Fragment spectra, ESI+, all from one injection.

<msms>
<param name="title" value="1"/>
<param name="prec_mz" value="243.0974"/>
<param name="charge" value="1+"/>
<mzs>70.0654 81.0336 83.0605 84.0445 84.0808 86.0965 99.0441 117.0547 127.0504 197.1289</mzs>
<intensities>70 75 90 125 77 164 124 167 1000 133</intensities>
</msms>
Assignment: Likely Thymidine, Cc1cn(C2CC(O)C(CO)O2)c(=O)[nH]c1=O (C10H14N2O5, [M+H]+). Class: Pyrimidine nucleosides. Retention time: 30 s.
Chance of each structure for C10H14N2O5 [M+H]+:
Thymidine, Cc1cn(C2CC(O)C(CO)O2)c(=O)[nH]c1=O (76%)
CC=C1C(=O)NC(=O)N1C1CC(O)C(CO)O1 (4%)
something else (20%)
Fragment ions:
m/z 70.0654 C4H8N+
m/z 81.0336 C5H5O+
m/z 83.0605 C4H7N2+
m/z 84.0445 C4H6NO+
m/z 84.0808 C5H10N+
m/z 86.0965 C5H12N+
m/z 99.0441 C5H7O2+
m/z 117.0547 C5H9O3+
m/z 127.0504 C5H7N2O2+

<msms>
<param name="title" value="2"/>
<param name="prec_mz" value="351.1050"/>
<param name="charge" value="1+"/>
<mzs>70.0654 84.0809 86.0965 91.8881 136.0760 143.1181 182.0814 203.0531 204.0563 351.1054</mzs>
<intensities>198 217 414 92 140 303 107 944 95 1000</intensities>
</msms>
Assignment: By mass alone: 143.1181 C7H15N2O+, 136.0760 C8H10NO+, 86.0965 C5H12N+, 84.0809 C5H10N+, 70.0654 C4H8N+. Retention time: 136 s.

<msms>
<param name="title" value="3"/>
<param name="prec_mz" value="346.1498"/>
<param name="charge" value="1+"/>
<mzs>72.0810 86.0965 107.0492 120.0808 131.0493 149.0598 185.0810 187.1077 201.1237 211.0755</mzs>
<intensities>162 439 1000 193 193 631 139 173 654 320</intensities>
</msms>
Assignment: By mass alone: 120.0808 C8H10N+, 107.0492 C7H7O+, 86.0965 C5H12N+, 72.0810 C4H10N+. Retention time: 138 s.

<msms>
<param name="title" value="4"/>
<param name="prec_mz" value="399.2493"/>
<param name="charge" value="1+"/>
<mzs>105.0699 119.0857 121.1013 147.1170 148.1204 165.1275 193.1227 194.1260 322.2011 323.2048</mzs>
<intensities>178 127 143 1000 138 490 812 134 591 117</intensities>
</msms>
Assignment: Formula candidates: C20H35N2O6+ (93% of fragment height). Top candidate: [M+H]+ of C20H34N2O6. If C20H35N2O6+: main product ions: 322.2011 C18H28NO4+, 193.1227 C12H17O2+, 165.1275 C11H17O+, 147.1170 C11H15+, 121.1013 C9H13+, 119.0857 C9H11+, 105.0699 C8H9+. Retention time: 199 s.

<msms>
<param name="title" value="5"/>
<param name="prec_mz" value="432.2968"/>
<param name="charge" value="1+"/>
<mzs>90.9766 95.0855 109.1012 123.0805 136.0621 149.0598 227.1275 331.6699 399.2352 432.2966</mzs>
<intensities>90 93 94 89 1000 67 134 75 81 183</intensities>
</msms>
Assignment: By mass alone: 136.0621 C5H6N5+, 123.0805 C8H11O+, 109.1012 C8H13+, 95.0855 C7H11+. Retention time: 262 s.

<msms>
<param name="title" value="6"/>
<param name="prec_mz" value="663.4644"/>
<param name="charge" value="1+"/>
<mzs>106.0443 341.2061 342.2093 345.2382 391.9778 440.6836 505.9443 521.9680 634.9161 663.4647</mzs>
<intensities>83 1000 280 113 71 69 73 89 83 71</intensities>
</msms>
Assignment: The ion is C33H68NaO11+. This ion alone may not settle the call. Retention time: 356 s.

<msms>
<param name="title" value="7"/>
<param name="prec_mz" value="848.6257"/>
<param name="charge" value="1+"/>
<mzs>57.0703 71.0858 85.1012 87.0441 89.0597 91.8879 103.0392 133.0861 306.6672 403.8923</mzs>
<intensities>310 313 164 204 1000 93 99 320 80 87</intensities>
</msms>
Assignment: C42H90NO15+; most likely C42H86O15 as [M+NH4]+. No structure assigned. Class: Organooxygen compounds. Retention time: 366 s.
Chance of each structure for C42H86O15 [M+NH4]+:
CCCCCCCCCCCCCCOCCOCCOCCOCCOCCOCCOCCOCCOCCOCCOCCOCCOCCOCCO (30%)
something else (70%)
Fragment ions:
m/z 57.0703 C4H9+
m/z 71.0858 C5H11+
m/z 85.1012 C6H13+
m/z 87.0441 C4H7O2+
m/z 89.0597 C4H9O2+
m/z 103.0392 C4H7O3+
m/z 133.0861 C6H13O3+
